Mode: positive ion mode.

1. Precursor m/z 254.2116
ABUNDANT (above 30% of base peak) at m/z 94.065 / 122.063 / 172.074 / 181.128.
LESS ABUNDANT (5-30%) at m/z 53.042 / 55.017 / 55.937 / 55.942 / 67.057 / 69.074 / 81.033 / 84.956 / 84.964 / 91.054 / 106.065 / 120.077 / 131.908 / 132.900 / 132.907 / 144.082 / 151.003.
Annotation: By mass alone: 55.017 C3H3O+. Elutes at 24.9 min.

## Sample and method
Source given for the study: vinegar
MS platform: Agilent 5977B,  TripleTOF5600
Material: commercial vinegar
Project: Comprehensive Metabolomic Comparison of Five Cereal Vinegars Using Non-Targeted and Chemical Isotope Labeling LC-MS Analysis
Repository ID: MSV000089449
